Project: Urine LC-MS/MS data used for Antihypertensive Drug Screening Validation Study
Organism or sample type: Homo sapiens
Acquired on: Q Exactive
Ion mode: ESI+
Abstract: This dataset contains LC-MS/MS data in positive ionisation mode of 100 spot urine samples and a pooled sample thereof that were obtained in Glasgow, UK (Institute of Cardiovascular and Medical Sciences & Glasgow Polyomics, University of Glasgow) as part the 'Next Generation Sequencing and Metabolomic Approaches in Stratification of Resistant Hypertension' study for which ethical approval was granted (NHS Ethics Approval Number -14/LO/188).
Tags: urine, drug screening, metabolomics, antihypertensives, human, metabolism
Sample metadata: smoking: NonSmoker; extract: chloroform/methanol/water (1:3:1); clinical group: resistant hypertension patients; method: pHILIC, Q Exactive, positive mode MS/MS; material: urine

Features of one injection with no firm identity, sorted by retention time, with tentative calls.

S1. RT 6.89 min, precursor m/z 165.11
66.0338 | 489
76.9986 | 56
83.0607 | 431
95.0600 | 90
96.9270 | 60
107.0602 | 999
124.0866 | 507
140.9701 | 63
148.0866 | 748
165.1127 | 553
Small ions: 83.0607 C4H7N2+. No confident formula. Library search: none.

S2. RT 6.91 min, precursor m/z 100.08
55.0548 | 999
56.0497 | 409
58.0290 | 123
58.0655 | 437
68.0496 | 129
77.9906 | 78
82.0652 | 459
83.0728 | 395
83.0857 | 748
No confident formula. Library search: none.

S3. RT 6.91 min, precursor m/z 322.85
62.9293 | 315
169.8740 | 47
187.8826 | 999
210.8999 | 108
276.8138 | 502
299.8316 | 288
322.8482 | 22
Likely inorganic or metal-containing ion.

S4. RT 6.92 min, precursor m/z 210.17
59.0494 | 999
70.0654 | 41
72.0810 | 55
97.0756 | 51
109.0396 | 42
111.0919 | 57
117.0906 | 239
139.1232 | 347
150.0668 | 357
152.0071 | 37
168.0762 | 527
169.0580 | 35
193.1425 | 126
Small ions: 139.1232 C8H15N2+, 111.0919 C6H11N2+, 97.0756 C5H9N2+. No confident formula. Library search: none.

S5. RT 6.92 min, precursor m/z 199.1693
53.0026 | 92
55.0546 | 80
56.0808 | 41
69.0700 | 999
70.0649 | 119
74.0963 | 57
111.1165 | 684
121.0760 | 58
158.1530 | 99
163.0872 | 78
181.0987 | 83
Small ions: 111.1165 C8H15+, 69.0700 C5H9+, 55.0546 C4H7+. No confident formula. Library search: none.

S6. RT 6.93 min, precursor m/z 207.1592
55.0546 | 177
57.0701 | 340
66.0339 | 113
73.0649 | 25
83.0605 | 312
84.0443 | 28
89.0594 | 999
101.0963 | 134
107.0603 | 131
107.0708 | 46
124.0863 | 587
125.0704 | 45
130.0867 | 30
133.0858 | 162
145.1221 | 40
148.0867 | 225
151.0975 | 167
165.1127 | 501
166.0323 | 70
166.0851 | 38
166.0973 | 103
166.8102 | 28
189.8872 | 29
Small ions: 151.0975 C7H11N4+, 148.0867 C8H10N3+, 133.0858 C6H13O3+, 107.0603 C6H7N2+, 101.0963 C6H13O+, 89.0594 C4H9O2+, 83.0605 C4H7N2+, 66.0339 C4H4N+, 57.0701 C4H9+. Often a marker: 133.0858 (polyethylene glycol unit), 89.0594 (polyethylene glycol unit); isomers are possible. No confident formula. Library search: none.

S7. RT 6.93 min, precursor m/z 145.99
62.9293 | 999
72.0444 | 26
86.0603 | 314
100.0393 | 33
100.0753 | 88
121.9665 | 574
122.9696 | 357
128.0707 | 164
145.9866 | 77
Likely inorganic or metal-containing ion.

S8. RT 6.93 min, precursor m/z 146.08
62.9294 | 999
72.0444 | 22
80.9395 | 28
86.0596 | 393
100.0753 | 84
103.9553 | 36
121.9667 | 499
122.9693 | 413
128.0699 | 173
Small ions: 100.0753 C5H10NO+, 86.0596 C4H8NO+. No confident formula. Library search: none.

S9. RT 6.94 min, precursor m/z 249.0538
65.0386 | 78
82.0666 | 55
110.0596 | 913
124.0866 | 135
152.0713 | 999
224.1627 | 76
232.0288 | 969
Small ions: 110.0596 C6H8NO+, 65.0386 C5H5+. No confident formula. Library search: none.

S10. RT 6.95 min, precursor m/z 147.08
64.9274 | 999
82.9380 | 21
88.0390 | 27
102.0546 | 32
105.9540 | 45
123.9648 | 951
Likely inorganic or metal-containing ion.

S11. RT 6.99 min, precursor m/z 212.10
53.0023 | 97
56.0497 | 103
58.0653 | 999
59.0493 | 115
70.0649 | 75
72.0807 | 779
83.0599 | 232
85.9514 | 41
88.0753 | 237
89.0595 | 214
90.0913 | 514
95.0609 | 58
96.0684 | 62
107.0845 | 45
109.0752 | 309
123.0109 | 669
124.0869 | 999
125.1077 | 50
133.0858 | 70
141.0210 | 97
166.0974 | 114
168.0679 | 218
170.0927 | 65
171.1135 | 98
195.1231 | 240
Small ions: 170.0927 C7H12N3O2+, 133.0858 C6H13O3+, 90.0913 C4H12NO+, 89.0595 C4H9O2+, 88.0753 C4H10NO+, 83.0599 C4H7N2+, 72.0807 C4H10N+, 70.0649 C4H8N+, 59.0493 C3H7O+, 58.0653 C3H8N+, 56.0497 C3H6N+. Often a marker: 89.0595 (polyethylene glycol unit); isomers are possible. No confident formula. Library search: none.

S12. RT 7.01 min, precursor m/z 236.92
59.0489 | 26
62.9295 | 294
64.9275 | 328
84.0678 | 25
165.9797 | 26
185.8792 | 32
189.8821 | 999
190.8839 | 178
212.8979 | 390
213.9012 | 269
Likely inorganic or metal-containing ion.

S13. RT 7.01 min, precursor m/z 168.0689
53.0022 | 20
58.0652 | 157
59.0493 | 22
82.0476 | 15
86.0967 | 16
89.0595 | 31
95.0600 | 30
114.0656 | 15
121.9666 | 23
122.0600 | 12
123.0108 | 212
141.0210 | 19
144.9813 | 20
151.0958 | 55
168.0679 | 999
Small ions: 89.0595 C4H9O2+, 86.0967 C5H12N+, 59.0493 C3H7O+, 58.0652 C3H8N+. No confident formula. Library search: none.

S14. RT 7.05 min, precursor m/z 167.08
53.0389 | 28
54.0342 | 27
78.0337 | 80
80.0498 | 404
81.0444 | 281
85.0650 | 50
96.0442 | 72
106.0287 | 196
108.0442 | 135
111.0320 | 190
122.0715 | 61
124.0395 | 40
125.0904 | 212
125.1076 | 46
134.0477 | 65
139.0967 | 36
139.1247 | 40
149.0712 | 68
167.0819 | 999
Small ions: 124.0395 C6H6NO2+, 122.0715 C6H8N3+, 108.0442 C6H6NO+, 96.0442 C5H6NO+, 85.0650 C5H9O+, 81.0444 C4H5N2+, 80.0498 C5H6N+, 78.0337 C5H4N+, 54.0342 C3H4N+, 53.0389 C4H5+. No confident formula. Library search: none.

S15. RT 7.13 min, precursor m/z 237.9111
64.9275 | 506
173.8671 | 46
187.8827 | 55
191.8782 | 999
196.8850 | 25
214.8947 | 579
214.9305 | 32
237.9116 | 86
Likely inorganic or metal-containing ion.

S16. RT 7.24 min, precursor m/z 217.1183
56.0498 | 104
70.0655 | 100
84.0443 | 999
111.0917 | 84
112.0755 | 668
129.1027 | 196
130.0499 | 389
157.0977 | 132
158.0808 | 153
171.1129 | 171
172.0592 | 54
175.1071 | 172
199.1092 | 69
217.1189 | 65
Small ions: 171.1129 C8H15N2O2+, 158.0808 C7H12NO3+, 157.0977 C7H13N2O2+, 130.0499 C5H8NO3+, 129.1027 C6H13N2O+, 112.0755 C6H10NO+, 111.0917 C6H11N2+, 84.0443 C4H6NO+, 70.0655 C4H8N+, 56.0498 C3H6N+. Often a marker: 84.0443 (glutamate or glutamine fragment); isomers are possible. No confident formula. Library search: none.
